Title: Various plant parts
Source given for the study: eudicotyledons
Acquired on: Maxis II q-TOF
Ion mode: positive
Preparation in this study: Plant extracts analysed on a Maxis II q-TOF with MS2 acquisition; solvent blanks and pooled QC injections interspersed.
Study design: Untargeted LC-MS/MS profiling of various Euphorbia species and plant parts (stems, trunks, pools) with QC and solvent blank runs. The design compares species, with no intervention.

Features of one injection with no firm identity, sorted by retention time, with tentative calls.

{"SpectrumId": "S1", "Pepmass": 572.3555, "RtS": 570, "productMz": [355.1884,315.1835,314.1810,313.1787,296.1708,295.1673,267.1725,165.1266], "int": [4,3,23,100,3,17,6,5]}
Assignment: Ion formula probably C33H50NO7+.
Assigned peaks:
165.1266 = C11H17O+
267.1725 = C19H23O+
295.1673 = C20H23O2+
313.1787 = C20H25O3+

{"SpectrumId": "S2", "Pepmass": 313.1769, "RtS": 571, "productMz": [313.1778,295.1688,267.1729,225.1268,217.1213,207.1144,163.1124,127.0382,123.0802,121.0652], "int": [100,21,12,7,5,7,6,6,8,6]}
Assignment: C20H25O3+; most likely C20H24O3 as [M+H]+. No structure assigned. This scan alone may not settle the call.
Assigned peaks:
121.0652 = C8H9O+
123.0802 = C8H11O+
127.0382 = C6H7O3+
163.1124 = C11H15O+
207.1144 = C16H15+
217.1213 = C14H17O2+ loss of C6H8O
225.1268 = C16H17O+ loss of C4H8O2
267.1729 = C19H23O+ loss of CH2O2
295.1688 = C20H23O2+ loss of H2O
313.1778 = C20H25O3+ (precursor)

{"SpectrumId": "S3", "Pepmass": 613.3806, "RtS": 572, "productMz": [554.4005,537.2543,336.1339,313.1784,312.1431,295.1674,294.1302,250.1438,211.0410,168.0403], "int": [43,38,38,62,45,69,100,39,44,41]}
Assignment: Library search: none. No formula scored well.

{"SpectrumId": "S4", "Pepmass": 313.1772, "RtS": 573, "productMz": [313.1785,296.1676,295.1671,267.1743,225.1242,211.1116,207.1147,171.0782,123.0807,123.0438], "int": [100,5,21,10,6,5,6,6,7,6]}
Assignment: Ion formula probably C20H25O3+.
Assigned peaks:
123.0438 = C7H7O2+
123.0807 = C8H11O+
171.0782 = C12H11O+
207.1147 = C16H15+
211.1116 = C15H15O+
267.1743 = C19H23O+ loss of CH2O2
295.1671 = C20H23O2+ loss of H2O
313.1785 = C20H25O3+ (precursor)

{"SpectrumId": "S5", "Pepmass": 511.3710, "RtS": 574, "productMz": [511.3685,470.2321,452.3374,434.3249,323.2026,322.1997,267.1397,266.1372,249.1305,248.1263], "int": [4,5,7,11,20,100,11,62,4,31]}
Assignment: Ion formula probably C28H51N2O6+.
Assigned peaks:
248.1263 = C14H18NO3+
266.1372 = C14H20NO4+
322.1997 = C18H28NO4+
434.3249 = C26H44NO4+ loss of C2H7NO2
452.3374 = C26H46NO5+ loss of C2H5NO
511.3685 = C28H51N2O6+ (precursor)

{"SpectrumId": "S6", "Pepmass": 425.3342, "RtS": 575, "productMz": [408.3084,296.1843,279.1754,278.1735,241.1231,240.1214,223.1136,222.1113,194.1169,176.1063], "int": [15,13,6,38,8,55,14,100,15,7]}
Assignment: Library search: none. Tentative formulas, best first: C24H45N2O4+ (score 0.69, explains 73%). Under C24H45N2O4+: peaks explained: 408.3084 C24H42NO4+, 296.1843 C16H26NO4+, 240.1214 C12H18NO4+, 222.1113 C12H16NO3+, 194.1169 C11H16NO2+, 176.1063 C11H14NO+. Precursor loses NH3 to 408.3084.

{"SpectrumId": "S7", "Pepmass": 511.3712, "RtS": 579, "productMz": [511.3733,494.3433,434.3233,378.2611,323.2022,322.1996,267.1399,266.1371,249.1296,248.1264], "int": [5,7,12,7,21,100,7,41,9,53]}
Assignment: Ion formula probably C28H51N2O6+.
Assigned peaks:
248.1264 = C14H18NO3+
266.1371 = C14H20NO4+
322.1996 = C18H28NO4+
378.2611 = C22H36NO4+
434.3233 = C26H44NO4+ loss of C2H7NO2
494.3433 = C28H48NO6+ loss of NH3
511.3733 = C28H51N2O6+ (precursor)

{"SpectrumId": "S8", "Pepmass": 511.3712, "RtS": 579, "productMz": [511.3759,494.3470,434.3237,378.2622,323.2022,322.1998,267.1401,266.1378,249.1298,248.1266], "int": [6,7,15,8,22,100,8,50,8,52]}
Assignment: Ion formula probably C28H51N2O6+.
Assigned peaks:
248.1266 = C14H18NO3+
266.1378 = C14H20NO4+
322.1998 = C18H28NO4+
378.2622 = C22H36NO4+
434.3237 = C26H44NO4+ loss of C2H7NO2
494.3470 = C28H48NO6+ loss of NH3
511.3759 = C28H51N2O6+ (precursor)

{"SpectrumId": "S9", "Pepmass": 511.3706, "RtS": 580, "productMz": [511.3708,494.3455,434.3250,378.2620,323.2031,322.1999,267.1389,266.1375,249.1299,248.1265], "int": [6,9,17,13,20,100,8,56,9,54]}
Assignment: Ion formula probably C28H51N2O6+.
Assigned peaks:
248.1265 = C14H18NO3+
266.1375 = C14H20NO4+
322.1999 = C18H28NO4+
378.2620 = C22H36NO4+
434.3250 = C26H44NO4+ loss of C2H7NO2
494.3455 = C28H48NO6+ loss of NH3
511.3708 = C28H51N2O6+ (precursor)

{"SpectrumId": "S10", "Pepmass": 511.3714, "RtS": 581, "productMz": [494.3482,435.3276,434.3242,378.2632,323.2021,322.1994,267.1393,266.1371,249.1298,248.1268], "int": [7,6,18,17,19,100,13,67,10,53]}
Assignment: Ion formula probably C28H51N2O6+.
Assigned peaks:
248.1268 = C14H18NO3+
266.1371 = C14H20NO4+
322.1994 = C18H28NO4+
378.2632 = C22H36NO4+
434.3242 = C26H44NO4+ loss of C2H7NO2
494.3482 = C28H48NO6+ loss of NH3

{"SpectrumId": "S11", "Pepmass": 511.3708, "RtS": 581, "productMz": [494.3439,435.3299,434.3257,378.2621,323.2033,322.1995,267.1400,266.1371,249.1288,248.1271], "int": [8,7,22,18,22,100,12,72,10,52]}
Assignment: Ion formula probably C28H51N2O6+.
Assigned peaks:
248.1271 = C14H18NO3+
266.1371 = C14H20NO4+
322.1995 = C18H28NO4+
378.2621 = C22H36NO4+
434.3257 = C26H44NO4+ loss of C2H7NO2
494.3439 = C28H48NO6+ loss of NH3

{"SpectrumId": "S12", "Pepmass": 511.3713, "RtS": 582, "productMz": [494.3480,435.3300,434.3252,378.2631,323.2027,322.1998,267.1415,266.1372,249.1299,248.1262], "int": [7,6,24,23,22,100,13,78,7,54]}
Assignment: Ion formula probably C28H51N2O6+.
Assigned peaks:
248.1262 = C14H18NO3+
266.1372 = C14H20NO4+
322.1998 = C18H28NO4+
378.2631 = C22H36NO4+
434.3252 = C26H44NO4+ loss of C2H7NO2
494.3480 = C28H48NO6+ loss of NH3

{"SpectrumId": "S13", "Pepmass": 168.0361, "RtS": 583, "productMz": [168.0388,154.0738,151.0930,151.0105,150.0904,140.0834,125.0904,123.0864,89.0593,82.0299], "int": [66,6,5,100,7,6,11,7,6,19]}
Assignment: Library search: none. Tentative formulas, best first: C4H7N3NaO3+ (score 0.13, explains 34%). Precursor loses NH3 to 151.0105.

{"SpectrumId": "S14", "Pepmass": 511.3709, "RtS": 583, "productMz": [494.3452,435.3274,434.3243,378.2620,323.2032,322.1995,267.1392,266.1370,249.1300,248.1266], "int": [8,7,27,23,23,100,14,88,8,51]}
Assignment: Ion formula probably C28H51N2O6+.
Assigned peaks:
248.1266 = C14H18NO3+
266.1370 = C14H20NO4+
322.1995 = C18H28NO4+
378.2620 = C22H36NO4+
434.3243 = C26H44NO4+ loss of C2H7NO2
494.3452 = C28H48NO6+ loss of NH3

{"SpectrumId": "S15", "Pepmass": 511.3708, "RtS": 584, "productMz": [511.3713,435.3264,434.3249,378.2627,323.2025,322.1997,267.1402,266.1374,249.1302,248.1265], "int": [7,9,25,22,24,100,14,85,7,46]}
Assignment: Ion formula probably C28H51N2O6+.
Assigned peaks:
248.1265 = C14H18NO3+
266.1374 = C14H20NO4+
322.1997 = C18H28NO4+
378.2627 = C22H36NO4+
434.3249 = C26H44NO4+ loss of C2H7NO2
511.3713 = C28H51N2O6+ (precursor)

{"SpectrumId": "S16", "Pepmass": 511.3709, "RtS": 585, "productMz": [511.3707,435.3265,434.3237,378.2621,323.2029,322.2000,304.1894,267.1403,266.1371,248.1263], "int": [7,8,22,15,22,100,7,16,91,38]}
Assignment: Ion formula probably C28H51N2O6+.
Assigned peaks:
248.1263 = C14H18NO3+
266.1371 = C14H20NO4+
322.2000 = C18H28NO4+
378.2621 = C22H36NO4+
434.3237 = C26H44NO4+ loss of C2H7NO2
511.3707 = C28H51N2O6+ (precursor)

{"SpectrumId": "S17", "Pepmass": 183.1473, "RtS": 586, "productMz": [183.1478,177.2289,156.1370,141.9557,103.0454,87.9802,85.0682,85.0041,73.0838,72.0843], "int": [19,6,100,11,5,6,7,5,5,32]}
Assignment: C10H19N2O+; most likely C10H18N2O as [M+H]+. No structure assigned. This scan alone may not settle the call.
Assigned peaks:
156.1370 = C9H18NO+ loss of HCN
183.1478 = C10H19N2O+ (precursor)
Possible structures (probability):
N-(1-cyano-2-methylpropyl)-3-methylbutanamide, CC(C)CC(=O)NC(C#N)C(C)C as [M+H]+ (0.07)
Valrocemide, CCCC(CCC)C(=O)NCC(N)=O as [M+H-H2O]+ (0.03)
N-(1-cyano-2-methylpropyl)-2,2-dimethylpropanamide, CC(C)C(C#N)NC(=O)C(C)(C)C as [M+H]+ (0.03)
none of these (0.87)

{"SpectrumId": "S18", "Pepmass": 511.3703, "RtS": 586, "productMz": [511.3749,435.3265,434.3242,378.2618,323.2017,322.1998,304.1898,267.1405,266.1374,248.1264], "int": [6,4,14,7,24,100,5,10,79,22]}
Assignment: Ion formula probably C28H51N2O6+.
Assigned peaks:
248.1264 = C14H18NO3+
266.1374 = C14H20NO4+
322.1998 = C18H28NO4+
378.2618 = C22H36NO4+
434.3242 = C26H44NO4+ loss of C2H7NO2
511.3749 = C28H51N2O6+ (precursor)

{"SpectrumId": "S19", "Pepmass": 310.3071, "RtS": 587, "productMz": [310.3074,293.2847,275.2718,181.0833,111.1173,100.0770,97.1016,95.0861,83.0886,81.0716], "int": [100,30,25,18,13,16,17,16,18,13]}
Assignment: A weak lead: FA 20:1 amide, C20H39NO, [M+H]+.
Assigned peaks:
81.0716 = C6H9+
95.0861 = C7H11+
97.1016 = C7H13+
100.0770 = C5H10NO+
111.1173 = C8H15+
275.2718 = C20H35+ loss of H2O + NH3
293.2847 = C20H37O+ loss of NH3
310.3074 = C20H40NO+ (precursor)

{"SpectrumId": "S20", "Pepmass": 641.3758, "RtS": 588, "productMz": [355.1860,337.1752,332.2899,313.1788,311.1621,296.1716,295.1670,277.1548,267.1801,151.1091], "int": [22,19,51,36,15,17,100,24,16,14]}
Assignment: Ion formula probably C36H53N2O8+. Another ion of the same compound would help confirm this.
Assigned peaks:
151.1091 = C5H15N2O3+
267.1801 = C12H27O6+

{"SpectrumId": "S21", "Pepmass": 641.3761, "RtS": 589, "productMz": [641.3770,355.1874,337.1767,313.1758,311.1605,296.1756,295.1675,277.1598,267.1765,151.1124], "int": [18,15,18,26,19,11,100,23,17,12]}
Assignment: Ion formula probably C36H53N2O8+. Another ion of the same compound would help confirm this.
Assigned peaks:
151.1124 = C10H15O+
277.1598 = C20H21O+
641.3770 = C36H53N2O8+ (precursor)

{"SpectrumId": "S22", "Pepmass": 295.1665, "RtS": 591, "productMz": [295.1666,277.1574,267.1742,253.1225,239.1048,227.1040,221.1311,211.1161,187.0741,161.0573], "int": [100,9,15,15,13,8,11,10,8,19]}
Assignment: Ion formula probably C20H23O2+. This scan alone may not settle the call.
Assigned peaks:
187.0741 = C12H11O2+
221.1311 = C17H17+ loss of C3H6O2
227.1040 = C15H15O2+ loss of C5H8
239.1048 = C16H15O2+ loss of C4H8
253.1225 = C17H17O2+ loss of C3H6
267.1742 = C19H23O+ loss of CO
277.1574 = C20H21O+ loss of H2O
295.1666 = C20H23O2+ (precursor)

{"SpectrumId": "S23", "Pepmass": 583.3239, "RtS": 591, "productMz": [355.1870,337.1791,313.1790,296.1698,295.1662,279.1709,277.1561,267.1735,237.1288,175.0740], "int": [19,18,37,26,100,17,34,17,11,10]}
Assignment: Ion formula probably C34H47O8+.
Assigned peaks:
175.0740 = C11H11O2+
237.1288 = C17H17O+
267.1735 = C19H23O+
277.1561 = C20H21O+
279.1709 = C20H23O+
295.1662 = C20H23O2+
313.1790 = C20H25O3+
337.1791 = C22H25O3+
355.1870 = C22H27O4+

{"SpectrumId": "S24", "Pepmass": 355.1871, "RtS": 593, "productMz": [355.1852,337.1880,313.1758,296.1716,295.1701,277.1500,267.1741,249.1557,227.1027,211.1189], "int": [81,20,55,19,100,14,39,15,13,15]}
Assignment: The ion is C22H27O4+. This scan alone may not settle the call.
Assigned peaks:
267.1741 = C19H23O+ loss of C3H4O3
295.1701 = C20H23O2+ loss of C2H4O2
313.1758 = C20H25O3+ loss of C2H2O

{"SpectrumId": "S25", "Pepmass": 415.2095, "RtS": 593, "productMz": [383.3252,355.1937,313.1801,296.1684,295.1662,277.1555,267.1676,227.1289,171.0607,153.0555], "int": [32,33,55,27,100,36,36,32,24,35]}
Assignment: Ion formula probably C24H31O6+.
Assigned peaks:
153.0555 = C8H9O3+
227.1289 = C12H19O4+
277.1555 = C20H21O+
295.1662 = C20H23O2+
313.1801 = C20H25O3+
355.1937 = C22H27O4+ loss of C2H4O2

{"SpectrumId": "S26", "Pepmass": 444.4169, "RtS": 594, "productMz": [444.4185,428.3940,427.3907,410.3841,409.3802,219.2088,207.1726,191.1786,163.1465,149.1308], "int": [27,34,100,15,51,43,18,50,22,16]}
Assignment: The ion is C30H54NO+. This scan alone may not settle the call.
Assigned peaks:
149.1308 = C11H17+
163.1465 = C12H19+
191.1786 = C14H23+
207.1726 = C14H23O+
219.2088 = C16H27+
409.3802 = C30H49+ loss of H2O + NH3
427.3907 = C30H51O+ loss of NH3
444.4185 = C30H54NO+ (precursor)
Possible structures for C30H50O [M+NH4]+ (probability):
beta-amyrin, CC1(C)CCC2(C)CCC3(C)C(=CCC4C5(C)CCC(O)C(C)(C)C5CCC43C)C2C1 (0.18)
CC(C)C1=C2CCC3(C)C(CCC4C5(C)CCC(O)C(C)(C)C5CCC43C)C2(C)CC1 (0.03)
none of these (0.79)

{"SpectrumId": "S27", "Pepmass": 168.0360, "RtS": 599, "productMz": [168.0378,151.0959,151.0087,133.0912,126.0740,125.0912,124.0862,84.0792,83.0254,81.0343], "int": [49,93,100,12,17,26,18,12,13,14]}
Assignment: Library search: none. No formula scored well. Precursor loses NH3 to 151.0087.

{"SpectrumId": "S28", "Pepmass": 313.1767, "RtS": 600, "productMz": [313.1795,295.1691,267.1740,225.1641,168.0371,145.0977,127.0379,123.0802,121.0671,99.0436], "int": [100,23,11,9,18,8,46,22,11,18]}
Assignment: The ion is C20H25O3+. This scan alone may not settle the call.
Assigned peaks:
99.0436 = C5H7O2+
123.0802 = C8H11O+
127.0379 = C6H7O3+
225.1641 = C17H21+ loss of C3H4O3
267.1740 = C19H23O+ loss of CH2O2
295.1691 = C20H23O2+ loss of H2O
313.1795 = C20H25O3+ (precursor)

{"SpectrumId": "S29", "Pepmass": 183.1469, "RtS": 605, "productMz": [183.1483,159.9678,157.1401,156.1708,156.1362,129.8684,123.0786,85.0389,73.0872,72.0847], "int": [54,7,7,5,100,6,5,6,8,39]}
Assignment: Ion formula probably C10H19N2O+. This scan alone may not settle the call.
Assigned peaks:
85.0389 = C3H5N2O+ loss of C7H14
123.0786 = C8H11O+ loss of C2H8N2
156.1362 = C9H18NO+ loss of HCN
183.1483 = C10H19N2O+ (precursor)

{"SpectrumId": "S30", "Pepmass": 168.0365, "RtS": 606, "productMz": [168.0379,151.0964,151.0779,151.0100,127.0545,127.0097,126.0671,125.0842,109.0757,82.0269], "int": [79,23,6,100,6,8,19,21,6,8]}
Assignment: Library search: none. Tentative formulas, best first: C4H7N3NaO3+ (score 0.19, explains 37%). Precursor loses NH3 to 151.0100.
